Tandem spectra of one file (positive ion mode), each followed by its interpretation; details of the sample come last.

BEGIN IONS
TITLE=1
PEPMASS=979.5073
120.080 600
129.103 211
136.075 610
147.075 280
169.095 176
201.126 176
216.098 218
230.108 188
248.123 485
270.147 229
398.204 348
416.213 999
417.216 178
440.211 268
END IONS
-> Low-mass fragments fit 129.103 C6H13N2O+. tR 329 s.

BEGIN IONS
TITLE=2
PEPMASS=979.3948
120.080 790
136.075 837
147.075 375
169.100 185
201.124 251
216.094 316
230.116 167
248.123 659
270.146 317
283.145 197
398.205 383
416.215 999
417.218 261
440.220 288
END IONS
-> Unassigned. tR 340 s.

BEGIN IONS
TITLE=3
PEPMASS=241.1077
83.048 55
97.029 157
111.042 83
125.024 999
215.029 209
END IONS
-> Tentative formulas, best first: C12H17O5+ (81% of fragment height). tR 351 s.

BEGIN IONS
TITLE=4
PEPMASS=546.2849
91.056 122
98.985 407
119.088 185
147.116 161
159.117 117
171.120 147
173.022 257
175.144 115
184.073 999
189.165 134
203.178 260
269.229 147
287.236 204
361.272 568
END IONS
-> Tentatively the lipid LPS 20:4 (C26H44NO9P, [M+H]+). tR 371 s.
Annotated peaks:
361.272: C23H37O3+ loss of C3H8NO6P
287.236: C20H31O+
203.178: C15H23+
184.073: C5H15NO4P+
159.117: C12H15+
147.116: C11H15+
98.985: H4O4P+

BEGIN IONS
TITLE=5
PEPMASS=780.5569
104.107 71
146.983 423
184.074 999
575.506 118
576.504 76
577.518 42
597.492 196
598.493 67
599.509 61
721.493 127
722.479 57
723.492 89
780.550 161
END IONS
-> Tentatively the lipid PC 36:5 (C44H78NO8P, [M+H]+). tR 384 s.
Annotated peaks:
780.550: C44H79NO8P+ (precursor)
723.492: C41H72O8P+ loss of C3H7N
722.479: C40H69NO8P+ loss of C4H10
577.518: C37H69O4+
576.504: C33H71NO4P+
575.506: C37H67O4+
146.983: C4H4O4P+
104.107: C5H14NO+

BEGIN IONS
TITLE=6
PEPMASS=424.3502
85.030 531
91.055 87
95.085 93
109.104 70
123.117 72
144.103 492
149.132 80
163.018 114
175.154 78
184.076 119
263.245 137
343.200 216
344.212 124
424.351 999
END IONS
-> Low-mass fragments fit 149.132 C11H17+, 123.117 C9H15+, 91.055 C7H7+. Commonly read as 91.055 (benzyl or tropylium), though other structures fit. tR 391 s.

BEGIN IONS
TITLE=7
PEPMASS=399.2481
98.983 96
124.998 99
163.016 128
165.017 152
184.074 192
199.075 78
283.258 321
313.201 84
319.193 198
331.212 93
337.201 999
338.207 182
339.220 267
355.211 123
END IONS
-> Best ion formula, uncertain: C18H40O7P+. A better scan would help confirm this. Much of the strong signal is not assigned to this ion. tR 400 s.

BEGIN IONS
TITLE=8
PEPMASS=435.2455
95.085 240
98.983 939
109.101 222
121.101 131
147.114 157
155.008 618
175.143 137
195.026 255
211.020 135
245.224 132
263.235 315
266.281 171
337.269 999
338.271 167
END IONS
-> Tentatively the lipid LPA 18:2 (C21H39O7P, [M+H]+). A better scan would help confirm this. tR 400 s.
Annotated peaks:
337.269: C21H37O3+ loss of H3PO4
263.235: C18H31O+ loss of C3H9O6P
245.224: C18H29+ loss of C3H11O7P
155.008: C3H8O5P+
121.101: C9H13+
109.101: C8H13+
98.983: H4O4P+
95.085: C7H11+

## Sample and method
Organism: Homo sapiens
Acquired on: maXis
Sample metadata: material: plasma
Project: S aureus infection biomarkers
Tags: GNPS, Metabolomics, plasma, human
